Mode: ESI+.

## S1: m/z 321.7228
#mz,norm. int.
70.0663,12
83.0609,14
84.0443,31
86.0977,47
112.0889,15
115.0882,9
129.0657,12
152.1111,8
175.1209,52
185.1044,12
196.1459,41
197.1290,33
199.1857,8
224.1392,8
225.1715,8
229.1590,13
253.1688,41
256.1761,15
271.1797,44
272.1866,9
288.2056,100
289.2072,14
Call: Fragments with one fitting formula: 84.0443 C4H6NO+, 83.0609 C4H7N2+. Commonly read as 84.0443 (glutamate or glutamine fragment), though other structures fit. Formula: undetermined. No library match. Retention 3.9 min.

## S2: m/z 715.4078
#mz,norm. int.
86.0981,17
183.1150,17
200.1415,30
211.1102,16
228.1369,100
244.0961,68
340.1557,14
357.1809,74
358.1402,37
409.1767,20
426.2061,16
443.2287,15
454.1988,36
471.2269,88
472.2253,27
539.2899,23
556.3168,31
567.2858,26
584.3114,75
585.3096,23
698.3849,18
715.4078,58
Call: Tentative formulas, best first: C41H55N4O7+ (89% of fragment height). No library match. Retention 3.9 min.

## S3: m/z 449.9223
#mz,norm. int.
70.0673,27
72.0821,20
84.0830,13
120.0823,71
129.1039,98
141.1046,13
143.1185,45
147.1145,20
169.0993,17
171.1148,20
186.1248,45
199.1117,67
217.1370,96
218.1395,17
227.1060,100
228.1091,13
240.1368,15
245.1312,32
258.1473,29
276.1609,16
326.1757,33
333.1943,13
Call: Fragments with one fitting formula: 143.1185 C7H15N2O+. Formula: undetermined. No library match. Retention 4.0 min.

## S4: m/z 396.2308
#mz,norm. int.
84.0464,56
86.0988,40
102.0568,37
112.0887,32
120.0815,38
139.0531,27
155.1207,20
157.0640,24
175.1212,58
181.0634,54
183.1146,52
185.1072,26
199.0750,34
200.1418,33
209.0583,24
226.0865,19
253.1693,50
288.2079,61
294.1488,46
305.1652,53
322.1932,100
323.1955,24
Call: Fragments with one fitting formula: 120.0815 C8H10N+. Commonly read as 120.0815 (phenylalanine immonium), though other structures fit. Formula: undetermined. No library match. Retention 4.1 min.

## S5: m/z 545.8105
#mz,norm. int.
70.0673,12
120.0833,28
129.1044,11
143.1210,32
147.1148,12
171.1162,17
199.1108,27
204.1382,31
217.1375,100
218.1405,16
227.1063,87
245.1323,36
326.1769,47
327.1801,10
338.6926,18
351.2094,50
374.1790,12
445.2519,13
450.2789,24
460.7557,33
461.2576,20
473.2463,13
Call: Fragments with one fitting formula: 171.1162 C13H15+. Formula: undetermined. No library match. Retention 4.2 min.

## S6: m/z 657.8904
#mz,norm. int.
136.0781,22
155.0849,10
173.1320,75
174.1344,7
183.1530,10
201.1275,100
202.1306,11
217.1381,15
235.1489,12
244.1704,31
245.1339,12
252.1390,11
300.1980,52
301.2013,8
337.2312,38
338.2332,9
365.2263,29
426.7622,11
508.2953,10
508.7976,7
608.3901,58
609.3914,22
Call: Fragments with one fitting formula: 173.1320 C13H17+, 155.0849 C12H11+. Formula: undetermined. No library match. Retention 4.3 min.

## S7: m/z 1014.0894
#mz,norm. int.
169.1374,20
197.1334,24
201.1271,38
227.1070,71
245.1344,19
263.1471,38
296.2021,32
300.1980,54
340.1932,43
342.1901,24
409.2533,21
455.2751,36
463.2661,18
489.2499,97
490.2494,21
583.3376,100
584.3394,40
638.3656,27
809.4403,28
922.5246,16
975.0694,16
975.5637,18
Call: Formula: undetermined. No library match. Retention 5.3 min.

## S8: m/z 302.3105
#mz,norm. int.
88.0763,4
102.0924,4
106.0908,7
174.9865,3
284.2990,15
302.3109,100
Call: Precursor loses H2O to 284.2990. Fragments with one fitting formula: 88.0763 C4H10NO+. Formula: undetermined. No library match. Retention 6.4 min.

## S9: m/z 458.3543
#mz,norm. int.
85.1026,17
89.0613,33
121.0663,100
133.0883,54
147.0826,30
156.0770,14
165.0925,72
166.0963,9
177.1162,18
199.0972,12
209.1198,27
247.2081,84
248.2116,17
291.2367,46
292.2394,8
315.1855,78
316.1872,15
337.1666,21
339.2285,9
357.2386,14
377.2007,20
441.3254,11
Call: Formula: undetermined. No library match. Retention 7.7 min.

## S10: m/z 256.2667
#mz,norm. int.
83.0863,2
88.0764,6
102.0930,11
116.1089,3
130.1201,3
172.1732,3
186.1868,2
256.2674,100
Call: Formula: undetermined. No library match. Retention 8.3 min.

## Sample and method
Source given for the study: food fermentation metagenome
Mass spectrometer: maXis
Preparation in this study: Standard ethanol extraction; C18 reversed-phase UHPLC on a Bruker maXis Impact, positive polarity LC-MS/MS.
Sample metadata: method: C18 RP-UHPLC, positive, maXis Impact; extract: ethanol; food category: Cheese_buffalo_curd; material: sarro di bufala cheese
Data set: GFOP - Food - Plate7 cheese
